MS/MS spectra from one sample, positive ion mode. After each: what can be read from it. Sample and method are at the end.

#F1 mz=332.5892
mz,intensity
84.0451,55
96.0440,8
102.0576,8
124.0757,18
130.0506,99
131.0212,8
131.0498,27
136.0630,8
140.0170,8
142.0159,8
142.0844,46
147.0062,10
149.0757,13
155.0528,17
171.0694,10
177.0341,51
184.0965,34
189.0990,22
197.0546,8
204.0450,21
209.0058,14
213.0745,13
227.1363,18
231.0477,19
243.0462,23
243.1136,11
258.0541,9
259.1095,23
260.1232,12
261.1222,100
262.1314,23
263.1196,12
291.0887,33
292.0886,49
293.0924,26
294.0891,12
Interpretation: Fragments with one fitting formula: 124.0757 C7H10NO+, 96.0440 C5H6NO+. Retention time: 143 s.

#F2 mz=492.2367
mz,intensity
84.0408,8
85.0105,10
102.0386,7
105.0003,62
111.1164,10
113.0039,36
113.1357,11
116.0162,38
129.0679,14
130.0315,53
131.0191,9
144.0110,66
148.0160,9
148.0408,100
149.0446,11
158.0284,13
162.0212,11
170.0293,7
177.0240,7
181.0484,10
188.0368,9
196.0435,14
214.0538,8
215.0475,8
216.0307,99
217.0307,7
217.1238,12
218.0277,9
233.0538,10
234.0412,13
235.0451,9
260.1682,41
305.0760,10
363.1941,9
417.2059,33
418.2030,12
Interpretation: Likely formula C21H37N3O8S ([M+H]+, ion C21H38N3O8S+). Retention time: 294 s.
Structure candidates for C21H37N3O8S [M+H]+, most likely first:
CCCCCCCCOC(=O)CCSCC(NC(=O)CCC(N)C(=O)O)C(=O)NCC(=O)O (in silico): 0.11
CCCCC(CC)COC(=O)CCSCC(NC(=O)CCC(N)C(=O)O)C(=O)NCC(=O)O (in silico): 0.06
none of these: 0.83
Peak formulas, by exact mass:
85.0105 = C4H5S+
105.0003 = C3H5O2S+
111.1164 = C8H15+
113.0039 = C3H3N3S+•
116.0162 = C4H6NOS+
130.0315 = C5H8NOS+
144.0110 = C5H6NO2S+
158.0284 = C2H8NO7+
162.0212 = C5H8NO3S+
170.0293 = C3H8NO7+
181.0484 = C9H9O4+
188.0368 = C7H10NO3S+
217.0307 = C12H9O2S+
235.0451 = C8H11O8+
260.1682 = C13H26NO2S+
363.1941 = C16H31N2O5S+
417.2059 = C19H33N2O6S+

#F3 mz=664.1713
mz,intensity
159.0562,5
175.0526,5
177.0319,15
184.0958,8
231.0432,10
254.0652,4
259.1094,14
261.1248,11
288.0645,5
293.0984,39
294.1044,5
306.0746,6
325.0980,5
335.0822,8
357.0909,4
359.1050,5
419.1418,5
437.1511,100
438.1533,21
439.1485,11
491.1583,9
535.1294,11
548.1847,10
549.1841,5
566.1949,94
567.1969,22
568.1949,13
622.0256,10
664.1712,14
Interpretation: Losses from the precursor: H3PO4 to 566.1949, C5H7NO3 to 535.1294. Retention time: 145 s.

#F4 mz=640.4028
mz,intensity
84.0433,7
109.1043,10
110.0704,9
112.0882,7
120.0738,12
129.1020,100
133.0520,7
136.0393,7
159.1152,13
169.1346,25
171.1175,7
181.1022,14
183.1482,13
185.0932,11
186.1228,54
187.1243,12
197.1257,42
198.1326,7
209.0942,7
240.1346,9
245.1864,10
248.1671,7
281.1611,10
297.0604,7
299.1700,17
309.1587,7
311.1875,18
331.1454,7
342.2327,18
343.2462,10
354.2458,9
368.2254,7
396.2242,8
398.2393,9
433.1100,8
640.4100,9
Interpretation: Likely formula C30H53N7O8 ([M+H]+, ion C30H54N7O8+). A better scan would help confirm this. Retention time: 221 s.
Peak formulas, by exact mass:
84.0433 = C4H6NO+
110.0704 = C5H8N3+
129.1020 = C6H13N2O+
136.0393 = C7H6NO2+
183.1482 = C10H19N2O+
185.0932 = C11H11N3+•
186.1228 = C8H16N3O2+
197.1257 = C8H15N5O+•
309.1587 = C19H21N2O2+
311.1875 = C20H25NO2+•
342.2327 = C12H32N5O6+
343.2462 = C19H35O5+
354.2458 = C12H32N7O5+
398.2393 = C18H32N5O5+

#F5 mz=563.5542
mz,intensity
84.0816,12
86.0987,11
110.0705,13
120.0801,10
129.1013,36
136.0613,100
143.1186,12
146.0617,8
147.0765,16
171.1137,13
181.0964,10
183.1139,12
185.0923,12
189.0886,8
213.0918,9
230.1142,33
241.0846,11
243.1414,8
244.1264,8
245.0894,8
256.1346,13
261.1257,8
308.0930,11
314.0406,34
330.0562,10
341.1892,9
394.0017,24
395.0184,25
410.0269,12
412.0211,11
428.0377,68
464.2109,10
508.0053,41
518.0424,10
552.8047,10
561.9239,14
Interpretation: Fragments with one fitting formula: 136.0613 C5H6N5+, 120.0801 C8H10N+, 110.0705 C5H8N3+. Retention time: 184 s.

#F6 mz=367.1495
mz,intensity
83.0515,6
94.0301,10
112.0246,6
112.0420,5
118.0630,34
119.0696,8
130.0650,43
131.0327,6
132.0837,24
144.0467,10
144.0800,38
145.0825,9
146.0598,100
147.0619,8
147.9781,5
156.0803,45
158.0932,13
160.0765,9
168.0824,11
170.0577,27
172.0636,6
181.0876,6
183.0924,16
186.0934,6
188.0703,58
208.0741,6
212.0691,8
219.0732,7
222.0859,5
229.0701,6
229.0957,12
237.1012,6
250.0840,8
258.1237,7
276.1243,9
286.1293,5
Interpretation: [M+H]+ of C17H22N2O7; probably 1-beta-D-Glucopyranosyl-L-tryptophan, NC(Cc1cn(C2OC(CO)C(O)C(O)C2O)c2ccccc12)C(=O)O or a near isomer. Retention time: 135 s.
Structure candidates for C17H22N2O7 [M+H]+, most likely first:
1-beta-D-Glucopyranosyl-L-tryptophan, NC(Cc1cn(C2OC(CO)C(O)C(O)C2O)c2ccccc12)C(=O)O: 0.33
Tryptophan 2-C-mannoside, NC(Cc1c(C2OC(CO)C(O)C(O)C2O)[nH]c2ccccc12)C(=O)O: 0.25
NC(Cc1c[nH]c2ccccc12)C(=O)OC1C(O)OC(CO)C(O)C1O: 0.05
O=C(O)C(Cc1c[nH]c2ccccc12)NC1OC(CO)C(O)C(O)C1O: 0.03
none of these: 0.34
Peak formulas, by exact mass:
112.0246 = CH6NO5+
119.0696 = C5H11O3+
130.0650 = C9H8N+
131.0327 = C5H7O4+
144.0800 = C10H10N+
146.0598 = C9H8NO+
156.0803 = C11H10N+
170.0577 = C8H10O4+•
188.0703 = C11H10NO2+
208.0741 = C14H10NO+
229.0701 = C10H13O6+
229.0957 = C13H13N2O2+
237.1012 = C15H13N2O+

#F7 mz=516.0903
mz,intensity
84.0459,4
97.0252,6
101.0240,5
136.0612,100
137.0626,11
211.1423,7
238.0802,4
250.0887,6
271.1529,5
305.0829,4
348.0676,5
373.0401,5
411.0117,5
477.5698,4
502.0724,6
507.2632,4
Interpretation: Best ion formula, uncertain: C14H24N5O12P2+. A better scan would help confirm this. Retention time: 152 s.
Structure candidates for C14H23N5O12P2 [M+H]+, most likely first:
CC(O)C(O)COP(=O)(O)OP(=O)(O)OCC1OC(n2cnc3c(N)ncnc32)C(O)C1O: 0.32
none of these: 0.68
Peak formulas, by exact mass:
136.0612 = C5H6N5+
373.0401 = C6H19N2O12P2+
502.0724 = C13H22N5O12P2+

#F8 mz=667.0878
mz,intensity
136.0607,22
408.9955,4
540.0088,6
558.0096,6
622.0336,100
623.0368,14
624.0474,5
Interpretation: Unknown. Retention time: 64 s.

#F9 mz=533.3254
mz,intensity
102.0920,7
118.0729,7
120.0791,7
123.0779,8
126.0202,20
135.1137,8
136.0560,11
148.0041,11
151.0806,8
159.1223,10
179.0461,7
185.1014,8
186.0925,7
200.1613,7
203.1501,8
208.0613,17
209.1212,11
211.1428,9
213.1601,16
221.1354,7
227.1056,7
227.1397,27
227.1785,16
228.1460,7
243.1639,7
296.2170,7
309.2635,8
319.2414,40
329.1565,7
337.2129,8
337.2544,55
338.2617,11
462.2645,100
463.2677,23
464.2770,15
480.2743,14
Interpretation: [M+NH4]+ of C26H45NO7S; probably Taurocholic acid, CC(CCC(=O)NCCS(=O)(=O)O)C1CCC2C3C(O)CC4CC(O)CCC4(C)C3CC(O)C12C or a near isomer. Retention time: 288 s.
Structure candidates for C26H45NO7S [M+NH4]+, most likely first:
Taurocholic acid, CC(CCC(=O)NCCS(=O)(=O)O)C1CCC2C3C(O)CC4CC(O)CCC4(C)C3CC(O)C12C: 0.23
CC(CCC(=O)NCCS(=O)(=O)O)C1CCC2C3(O)CCC4CC(O)CCC4(C)C3CC(O)C12C: 0.07
CC(CCC(=O)NCCS(=O)(=O)O)C1CCC2C3CC(O)C4CC(O)CCC4(C)C3CC(O)C12C: 0.06
taurohyocholic acid, CC(CCC(=O)NCCS(=O)(=O)O)C1CCC2C3C(O)C(O)C4CC(O)CCC4(C)C3CCC12C: 0.04
none of these: 0.60
Peak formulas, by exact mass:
102.0920 = C5H12NO+
211.1428 = C11H19N2O2+
221.1354 = C14H21S+
227.1785 = C17H23+
337.2129 = C15H33N2O4S+
337.2544 = C21H37OS+
462.2645 = C26H40NO4S+
480.2743 = C26H42NO5S+

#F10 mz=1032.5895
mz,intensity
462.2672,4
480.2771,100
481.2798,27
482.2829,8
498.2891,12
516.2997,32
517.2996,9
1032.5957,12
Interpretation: Best ion formula, uncertain: C52H91N2O14S2+. What was isolated is the M+1 isotope of that ion. Retention time: 256 s.

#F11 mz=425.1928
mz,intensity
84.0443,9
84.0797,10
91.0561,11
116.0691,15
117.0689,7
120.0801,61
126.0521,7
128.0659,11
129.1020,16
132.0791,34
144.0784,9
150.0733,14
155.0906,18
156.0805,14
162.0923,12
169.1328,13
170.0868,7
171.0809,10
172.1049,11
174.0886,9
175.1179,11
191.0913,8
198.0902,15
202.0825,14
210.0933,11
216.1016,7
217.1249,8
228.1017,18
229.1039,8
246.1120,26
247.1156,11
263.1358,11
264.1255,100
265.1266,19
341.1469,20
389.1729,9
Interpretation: Fragments with one fitting formula: 156.0805 C11H10N+, 129.1020 C6H13N2O+, 120.0801 C8H10N+, 117.0689 C9H9+, 84.0443 C4H6NO+. Retention time: 185 s.

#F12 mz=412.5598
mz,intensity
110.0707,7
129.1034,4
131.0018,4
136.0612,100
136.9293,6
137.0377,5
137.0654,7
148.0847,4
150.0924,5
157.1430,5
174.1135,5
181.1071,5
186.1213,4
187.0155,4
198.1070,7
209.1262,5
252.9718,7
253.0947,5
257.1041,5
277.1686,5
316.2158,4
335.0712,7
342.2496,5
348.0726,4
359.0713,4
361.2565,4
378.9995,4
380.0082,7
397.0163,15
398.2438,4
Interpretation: Fragments with one fitting formula: 136.0612 C5H6N5+, 110.0707 C5H8N3+. Retention time: 176 s.

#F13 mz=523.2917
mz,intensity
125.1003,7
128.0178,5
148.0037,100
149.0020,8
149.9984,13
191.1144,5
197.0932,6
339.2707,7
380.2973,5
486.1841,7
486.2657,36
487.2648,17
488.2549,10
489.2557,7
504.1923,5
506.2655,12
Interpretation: Losses from the precursor: NH3 to 506.2655, H2O + NH3 to 488.2549. Retention time: 305 s.

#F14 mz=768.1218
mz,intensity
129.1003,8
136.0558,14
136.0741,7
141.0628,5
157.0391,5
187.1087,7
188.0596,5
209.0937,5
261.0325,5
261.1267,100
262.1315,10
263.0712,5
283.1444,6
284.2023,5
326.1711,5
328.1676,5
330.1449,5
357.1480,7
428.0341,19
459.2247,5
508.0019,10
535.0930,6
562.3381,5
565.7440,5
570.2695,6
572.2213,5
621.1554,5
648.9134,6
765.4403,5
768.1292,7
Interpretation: [M+H]+ of C21H36N7O16P3S, probably Coenzyme a, CC(C)(COP(=O)(O)OP(=O)(O)OCC1OC(n2cnc3c(N)ncnc32)C(O)C1OP(=O)(O)O)C(O)C(=O)NCCC(=O)NCCS. Retention time: 185 s.
Structure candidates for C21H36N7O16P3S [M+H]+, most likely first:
Coenzyme a, CC(C)(COP(=O)(O)OP(=O)(O)OCC1OC(n2cnc3c(N)ncnc32)C(O)C1OP(=O)(O)O)C(O)C(=O)NCCC(=O)NCCS: 0.80
CC(C)(COP(=O)(O)OP(=O)(O)OCC1OC(n2cnc3c(N)ncnc32)C(OP(=O)(O)O)C1O)C(O)C(=O)NCCC(=O)NCCS: 0.12
none of these: 0.08

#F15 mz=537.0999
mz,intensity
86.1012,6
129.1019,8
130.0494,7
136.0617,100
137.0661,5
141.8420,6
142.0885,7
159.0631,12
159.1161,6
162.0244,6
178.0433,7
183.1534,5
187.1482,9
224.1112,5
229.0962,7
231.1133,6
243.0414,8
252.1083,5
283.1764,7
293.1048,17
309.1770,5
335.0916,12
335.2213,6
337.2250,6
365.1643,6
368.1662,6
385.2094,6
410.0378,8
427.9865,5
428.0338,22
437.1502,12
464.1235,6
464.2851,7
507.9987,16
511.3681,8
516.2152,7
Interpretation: Fragments with one fitting formula: 159.1161 C12H15+, 130.0494 C5H8NO3+, 129.1019 C6H13N2O+. Retention time: 185 s.

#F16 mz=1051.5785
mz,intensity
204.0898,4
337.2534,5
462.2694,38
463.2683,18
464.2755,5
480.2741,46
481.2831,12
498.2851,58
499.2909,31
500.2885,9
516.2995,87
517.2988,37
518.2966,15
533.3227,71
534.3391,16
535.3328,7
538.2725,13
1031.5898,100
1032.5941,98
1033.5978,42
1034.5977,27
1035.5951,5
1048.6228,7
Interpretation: Best ion formula, uncertain: C54H89N2O14P2+. The call may need more than this one scan. Much of the strong signal is not assigned to this ion. Retention time: 278 s.

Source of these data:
Species: Mus musculus
MS platform: maXis
Study design: Mouse liver extracts from antibiotic-treated mice that were gavaged with bile acids (glycocholic, taurocholic and amino acid-conjugated cholic acids). The study looks at bile acid conjugates in the liver.
This injection: treatment: antibiotics and bile acid gavage; material: liver
Study: Antibiotic Mice Liver data
